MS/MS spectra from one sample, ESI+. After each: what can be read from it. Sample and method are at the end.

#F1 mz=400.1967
TALL (above 20% of base peak)	117.0546 [C5H9O3+], 259.1340 [C16H19O3+ (C3H11NO5 lost)], 273.1495 [C17H21O3+ (C2H9NO5 lost)], 287.1290 [C17H19O4+ (C2H11NO4 lost)], 301.1447 [C18H21O4+ (CH9NO4 lost)], 305.1397, 319.1186 [C17H19O6+ (C2H11NO2 lost)], 319.1554, 329.1396 [C19H21O5+ (H9NO3 lost)], 333.1349, 337.1292 [C17H21O7+ (C2H9NO lost)], 337.1661, 347.1501 [C19H23O6+ (2 H2O + NH3 lost)], 347.1871, 351.1458, 365.1227, 365.1614, 383.1334, 383.1720
MEDIUM (5-20%)	89.0598 [C4H9O2+], 103.0390 [C4H7O3+], 203.1068 [C13H15O2+ (C6H15NO6 lost)], 217.1224 [C14H17O2+ (C5H13NO6 lost)], 231.1019, 231.1378 [C15H19O2+ (C4H11NO6 lost)], 241.1229 [C16H17O2+ (C3H13NO6 lost)], 245.1176, 255.1388 [C17H19O2+ (C2H11NO6 lost)], 273.1134, 277.1447, 291.1240 [C16H19O5+ (C3H11NO3 lost)], 291.1602 [C17H23O4+ (C2H7NO4 lost)], 305.1032 [C16H17O6+ (C3H13NO2 lost)], 323.1508, 329.1765, 365.1975
-> C19H30NO8+; most likely C19H26O8 as [M+NH4]+. No structure assigned. Observed at 5.7 min.

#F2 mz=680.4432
TALL (above 20% of base peak)	89.0598 [C4H9O2+], 133.0860 [C6H13O3+], 177.1122 [C8H17O4+]
MEDIUM (5-20%)	81.0701 [C6H9+], 87.0442 [C4H7O2+], 99.0805 [C6H11O+], 131.0704 [C6H11O3+], 143.1068 [C8H15O2+], 187.1330 [C10H19O3+], 231.1595 [C12H23O4+], 663.4163 [C30H63O15+ (NH3 lost)]
SHORT (below 5%)	113.0961 [C7H13O+], 151.0966, 195.1228 [C8H19O5+], 239.1490
-> Tentatively OCCOCCOCCOCCOCCOCCOCCCCOCCOCCOCCOCCOCCOCCOCCO or a related isomer (C30H62O15, [M+NH4]+). Class: Organooxygen compounds. Observed at 5.7 min.
Structure candidates for C30H62O15 [M+NH4]+, most likely first: 0.30 CCOCCOCCOCCOCCOCCOCCOCCOCCOCCOCCOCCOCCOCCOCCO | 0.17 OCCOCCOCCOCCOCCOCCOCCCCOCCOCCOCCOCCOCCOCCOCCO | 0.53 other

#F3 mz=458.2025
TALL (above 20% of base peak)	95.0492 [C6H7O+], 107.0854 [C8H11+], 109.0650 [C7H9O+], 203.1066 [C13H15O2+], 257.1174, 271.1330, 275.1278 [C16H19O4+ (C5H13NO6 lost)], 285.1126, 285.1487 [C18H21O3+ (C3H11NO7 lost)], 289.1078, 299.1281 [C18H19O4+ (C3H13NO6 lost)], 303.1232, 313.1070 [C18H17O5+ (C3H15NO5 lost)], 313.1437 [C19H21O4+ (C2H11NO6 lost)], 317.1389 [C18H21O5+ (C3H11NO5 lost)], 327.1228 [C19H19O5+ (C2H13NO5 lost)], 331.1177 [C18H19O6+ (C3H13NO4 lost)], 331.1547 [C19H23O5+ (C2H9NO5 lost)], 335.1497 [C18H23O6+ (C3H9NO4 lost)], 345.1337 [C19H21O6+ (C2H11NO4 lost)], 349.1285 [C18H21O7+ (C3H11NO3 lost)], 359.1492 [C20H23O6+ (CH9NO4 lost)], 359.1864, 363.1444 [C19H23O7+ (C2H9NO3 lost)], 373.1283 [C20H21O7+ (CH11NO3 lost)], 377.1600 [C20H25O7+ (CH7NO3 lost)], 381.1547 [C19H25O8+ (C2H7NO2 lost)], 387.1435 [C21H23O7+ (H9NO3 lost)], 387.1820, 391.1378 [C20H23O8+ (CH9NO2 lost)], 395.1736, 405.1538 [C21H25O8+ (2 H2O + NH3 lost)], 405.1937, 409.1507 [C20H25O9+ (CH7NO lost)], 423.1638, 441.1803
-> C21H32NO10+; most likely C21H28O10 as [M+NH4]+. No structure assigned. Observed at 5.8 min.

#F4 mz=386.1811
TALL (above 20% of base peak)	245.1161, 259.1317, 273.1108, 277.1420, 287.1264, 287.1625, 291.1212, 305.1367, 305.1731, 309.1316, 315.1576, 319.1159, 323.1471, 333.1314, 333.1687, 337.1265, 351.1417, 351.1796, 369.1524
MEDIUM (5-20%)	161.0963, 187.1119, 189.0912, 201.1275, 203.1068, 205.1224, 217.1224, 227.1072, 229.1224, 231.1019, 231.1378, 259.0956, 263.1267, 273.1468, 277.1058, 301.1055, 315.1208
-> Ion formula C18H28NO8+; adduct and structure open. A better scan would help confirm this. Observed at 5.8 min.

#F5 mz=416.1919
TALL (above 20% of base peak)	187.1118 [C13H15O+], 215.1069 [C14H15O2+], 229.1226, 233.1171 [C14H17O3+ (C5H13NO6 lost)], 243.1021, 243.1385 [C16H19O2+ (C3H11NO7 lost)], 257.1176 [C16H17O3+ (C3H13NO6 lost)], 261.1118, 271.1321 [C17H19O3+ (C2H11NO6 lost)], 275.1272 [C16H19O4+ (C3H11NO5 lost)], 279.1222 [C15H19O5+ (C4H11NO4 lost)], 285.1115 [C17H17O4+ (C2H13NO5 lost)], 289.1066 [C16H17O5+ (C3H13NO4 lost)], 289.1430 [C17H21O4+ (C2H9NO5 lost)], 293.1377 [C16H21O5+ (C3H9NO4 lost)], 303.1221 [C17H19O5+ (C2H11NO4 lost)], 303.1583, 307.1172 [C16H19O6+ (C3H11NO3 lost)], 307.1536 [C17H23O5+ (C2H7NO4 lost)], 317.1376 [C18H21O5+ (CH9NO4 lost)], 317.1744, 321.1327 [C17H21O6+ (C2H9NO3 lost)], 331.1169 [C18H19O6+ (CH11NO3 lost)], 335.1481 [C18H23O6+ (CH7NO3 lost)], 335.1855, 339.1428, 345.1323, 345.1693, 349.1275 [C18H21O7+ (CH9NO2 lost)], 353.1588 [C18H25O7+ (CH5NO2 lost)], 363.1423, 363.1803, 367.1381 [C18H23O8+ (CH7NO lost)], 381.1530, 381.1920, 399.1661 [C19H27O9+ (NH3 lost)]
-> C19H30NO9+; most likely C19H26O9 as [M+NH4]+. No structure assigned. Observed at 5.8 min.

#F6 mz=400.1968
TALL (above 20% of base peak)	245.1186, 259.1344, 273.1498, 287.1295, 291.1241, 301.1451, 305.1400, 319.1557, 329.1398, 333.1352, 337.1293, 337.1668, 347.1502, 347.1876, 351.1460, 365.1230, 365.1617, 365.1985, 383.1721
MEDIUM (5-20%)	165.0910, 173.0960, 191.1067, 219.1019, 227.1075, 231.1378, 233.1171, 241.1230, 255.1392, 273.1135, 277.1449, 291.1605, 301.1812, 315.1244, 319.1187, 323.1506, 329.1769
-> C19H30NO8+; most likely C19H26O8 as [M+NH4]+. No structure assigned. Observed at 5.8 min.

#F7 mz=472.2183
TALL (above 20% of base peak)	83.0493 [C5H7O+], 95.0492 [C6H7O+], 99.0442 [C5H7O2+], 109.0650 [C7H9O+], 123.0805 [C8H11O+], 135.0805 [C9H11O+], 215.1070 [C14H15O2+], 243.1023 [C15H15O3+], 271.1331, 285.1486, 299.1282, 313.1439 [C19H21O4+ (C3H13NO6 lost)], 317.1388, 327.1229 [C19H19O5+ (C3H15NO5 lost)], 327.1596 [C20H23O4+ (C2H11NO6 lost)], 331.1173, 331.1548 [C19H23O5+ (C3H11NO5 lost)], 341.1384 [C20H21O5+ (C2H13NO5 lost)], 345.1333 [C19H21O6+ (C3H13NO4 lost)], 345.1703 [C20H25O5+ (C2H9NO5 lost)], 359.1493 [C20H23O6+ (C2H11NO4 lost)], 363.1443 [C19H23O7+ (C3H11NO3 lost)], 373.1652 [C21H25O6+ (CH9NO4 lost)], 377.1225 [C19H21O8+ (C3H13NO2 lost)], 377.1601 [C20H25O7+ (C2H9NO3 lost)], 387.1438 [C21H23O7+ (CH11NO3 lost)], 391.1369, 391.1755 [C21H27O7+ (CH7NO3 lost)], 401.1542, 405.1582, 409.1960, 419.1691 [C22H27O8+ (2 H2O + NH3 lost)], 423.1724, 437.1360, 437.1861, 455.2012
-> Ion formula C22H34NO10+; adduct and structure open. Observed at 5.8 min.

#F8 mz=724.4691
TALL (above 20% of base peak)	89.0598 [C4H9O2+], 133.0860 [C6H13O3+]
MEDIUM (5-20%)	81.0701 [C6H9+], 87.0442 [C4H7O2+], 99.0805 [C6H11O+], 113.0961 [C7H13O+], 131.0703 [C6H11O3+], 143.1068 [C8H15O2+], 177.1123 [C8H17O4+], 231.1597 [C12H23O4+]
SHORT (below 5%)	187.1327 [C10H19O3+], 195.1230, 239.1490, 707.4413 [C32H67O16+ (NH3 lost)]
-> Tentative composition C32H70NO16+. Observed at 5.9 min.
Structure candidates for C32H66O16 [M+NH4]+, most likely first: 0.11 OCCOCCOCCOCCOCCOCCOCCOCCCCOCCOCCOCCOCCOCCOCCOCCO (in silico) | 0.04 CCOCCOCCOCCOCCOCCOCCOCCOCCOCCOCCOCCOCCOCCOCCOCCO | 0.85 other

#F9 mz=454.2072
TALL (above 20% of base peak)	100.1122, 111.0441 [C6H7O2+], 182.1542 [C11H20NO+], 209.1650, 210.1494 [C12H20NO2+], 211.1523, 227.1756, 313.1438 [C19H21O4+ (C3H11NO5 lost)], 341.1386 [C20H21O5+ (C2H11NO4 lost)], 343.3075, 355.1542 [C21H23O5+ (CH9NO4 lost)], 359.1496 [C20H23O6+ (C2H9NO3 lost)], 373.1648 [C21H25O6+ (CH7NO3 lost)], 390.3138, 391.1754 [C21H27O7+ (CH5NO2 lost)], 401.1596 [C22H25O7+ (2 H2O + NH3 lost)], 419.1706 [C22H27O8+ (H2O + NH3 lost)], 437.1857, 444.8406
MEDIUM (5-20%)	83.0857 [C6H11+], 101.1155, 128.0707, 183.1576, 210.1682, 277.2292, 295.1328 [C19H19O3+ (C3H13NO6 lost)], 299.1281, 327.1593 [C20H23O4+ (C2H9NO5 lost)], 340.7610, 344.3105, 377.1613, 383.1483 [C22H23O6+ (H9NO3 lost)], 387.1449 [C21H23O7+ (CH9NO2 lost)], 390.8152, 401.1986, 445.3420
-> Tentative composition C22H32NO9+. Observed at 5.9 min.

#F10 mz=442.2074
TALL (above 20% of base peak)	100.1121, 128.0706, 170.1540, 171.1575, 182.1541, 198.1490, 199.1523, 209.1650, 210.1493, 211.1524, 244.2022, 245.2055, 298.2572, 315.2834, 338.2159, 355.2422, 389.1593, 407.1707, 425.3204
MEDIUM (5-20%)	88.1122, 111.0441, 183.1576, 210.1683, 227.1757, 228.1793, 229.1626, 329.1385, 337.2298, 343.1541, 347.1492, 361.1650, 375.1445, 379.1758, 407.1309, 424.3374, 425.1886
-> Ion formula C21H32NO9+; adduct and structure open. A better scan would help confirm this. Observed at 5.9 min.

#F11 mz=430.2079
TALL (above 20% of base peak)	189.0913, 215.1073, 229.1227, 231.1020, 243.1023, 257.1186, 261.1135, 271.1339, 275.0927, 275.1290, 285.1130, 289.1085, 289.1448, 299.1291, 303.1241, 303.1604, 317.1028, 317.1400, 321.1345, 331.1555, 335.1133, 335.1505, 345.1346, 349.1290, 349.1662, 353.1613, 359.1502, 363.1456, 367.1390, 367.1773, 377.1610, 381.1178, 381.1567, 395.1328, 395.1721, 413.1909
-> C20H32NO9+; most likely C20H28O9 as [M+NH4]+. No structure assigned. Observed at 5.9 min.

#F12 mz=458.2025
TALL (above 20% of base peak)	89.0598 [C4H9O2+], 95.0492 [C6H7O+], 117.0547 [C5H9O3+], 133.0861 [C6H13O3+], 151.0757 [C9H11O2+], 189.0912 [C12H13O2+], 215.1072 [C14H15O2+], 257.1179, 271.1340, 285.1134, 299.1293, 303.1241, 313.1083 [C18H17O5+ (C3H15NO5 lost)], 313.1447 [C19H21O4+ (C2H11NO6 lost)], 317.1398, 327.1239 [C19H19O5+ (C2H13NO5 lost)], 331.1184 [C18H19O6+ (C3H13NO4 lost)], 331.1553 [C19H23O5+ (C2H9NO5 lost)], 345.1343 [C19H21O6+ (C2H11NO4 lost)], 345.1713, 349.1663, 359.1498 [C20H23O6+ (CH9NO4 lost)], 359.1875, 363.1454 [C19H23O7+ (C2H9NO3 lost)], 373.1293 [C20H21O7+ (CH11NO3 lost)], 377.1610 [C20H25O7+ (CH7NO3 lost)], 381.1558 [C19H25O8+ (C2H7NO2 lost)], 387.1437 [C21H23O7+ (H9NO3 lost)], 387.1830, 391.1372, 395.1726, 405.1550 [C21H25O8+ (2 H2O + NH3 lost)], 405.1949, 409.1505 [C20H25O9+ (CH7NO lost)], 423.1634, 441.1782
-> C21H32NO10+; most likely C21H28O10 as [M+NH4]+. No structure assigned. Observed at 5.9 min.

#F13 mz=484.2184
TALL (above 20% of base peak)	98.0965, 210.1490 [C12H20NO2+], 228.1597 [C12H22NO3+], 337.2125, 355.2233
MEDIUM (5-20%)	81.0701 [C6H9+], 95.0492 [C6H7O+], 100.1122, 109.0649 [C7H9O+], 111.0441 [C6H7O2+], 128.0706, 140.0705, 182.1541 [C11H20NO+], 208.1335 [C12H18NO2+], 209.1652, 227.1757, 240.1601 [C13H22NO3+], 325.1436 [C20H21O4+ (C3H13NO6 lost)], 329.1383, 343.1541 [C20H23O5+ (C3H11NO5 lost)], 357.1701 [C21H25O5+ (C2H9NO5 lost)], 367.1533 [C22H23O5+ (CH11NO5 lost)], 371.1486 [C21H23O6+ (C2H11NO4 lost)], 385.1638 [C22H25O6+ (CH9NO4 lost)], 389.1613, 403.1769, 413.1532, 417.1577, 421.1927, 431.1661, 449.1824 [C23H29O9+ (H2O + NH3 lost)], 452.3129, 467.1956
SHORT (below 5%)	245.1862, 297.1484, 399.1416
-> Ion formula C23H34NO10+; adduct and structure open. A better scan would help confirm this. Observed at 5.9 min.

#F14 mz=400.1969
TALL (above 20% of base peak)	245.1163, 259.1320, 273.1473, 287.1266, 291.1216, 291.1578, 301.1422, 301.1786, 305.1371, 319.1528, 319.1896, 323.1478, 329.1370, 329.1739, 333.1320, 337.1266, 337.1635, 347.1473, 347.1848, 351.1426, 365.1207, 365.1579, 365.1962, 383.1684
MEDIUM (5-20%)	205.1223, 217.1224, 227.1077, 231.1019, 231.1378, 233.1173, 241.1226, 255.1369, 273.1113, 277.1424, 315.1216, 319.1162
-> Ion formula C19H30NO8+; adduct and structure open. A better scan would help confirm this. Observed at 5.9 min.

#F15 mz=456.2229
TALL (above 20% of base peak)	241.1226 [C16H17O2+], 269.1175, 283.1329, 287.1279, 297.1120, 297.1488 [C19H21O3+ (C3H13NO6 lost)], 301.1435, 315.1226, 315.1593 [C19H23O4+ (C3H11NO5 lost)], 325.1435 [C20H21O4+ (C2H13NO5 lost)], 329.1383 [C19H21O5+ (C3H13NO4 lost)], 329.1750 [C20H25O4+ (C2H9NO5 lost)], 333.1331, 339.1591 [C21H23O4+ (CH11NO5 lost)], 343.1171 [C19H19O6+ (C3H15NO3 lost)], 343.1544 [C20H23O5+ (C2H11NO4 lost)], 347.1491 [C19H23O6+ (C3H11NO3 lost)], 357.1324, 357.1702 [C21H25O5+ (CH9NO4 lost)], 361.1275 [C19H21O7+ (C3H13NO2 lost)], 361.1653 [C20H25O6+ (C2H9NO3 lost)], 375.1429, 375.1811 [C21H27O6+ (CH7NO3 lost)], 379.1383 [C19H23O8+ (C3H11NO lost)], 379.1764 [C20H27O7+ (C2H7NO2 lost)], 385.1643 [C22H25O6+ (H9NO3 lost)], 389.1222, 389.1603 [C21H25O7+ (CH9NO2 lost)], 393.1539 [C20H25O8+ (C2H9NO lost)], 393.1929, 403.1360, 403.1759 [C22H27O7+ (2 H2O + NH3 lost)], 407.1259, 421.1475, 421.1879, 439.1488
-> C22H34NO9+; most likely C22H30O9 as [M+NH4]+. No structure assigned. Observed at 6.0 min.

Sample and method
Source given for the study: environmental samples
MS platform: Q Exactive
Preparation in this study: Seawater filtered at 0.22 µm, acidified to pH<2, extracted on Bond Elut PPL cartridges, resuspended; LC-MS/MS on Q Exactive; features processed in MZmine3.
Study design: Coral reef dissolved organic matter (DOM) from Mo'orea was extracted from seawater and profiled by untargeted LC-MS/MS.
Material: seawater DOM (PPL extract)
Method: Q Exactive LC-MS/MS, PPL extract
Setting: coral reef, Mo'orea
Dataset: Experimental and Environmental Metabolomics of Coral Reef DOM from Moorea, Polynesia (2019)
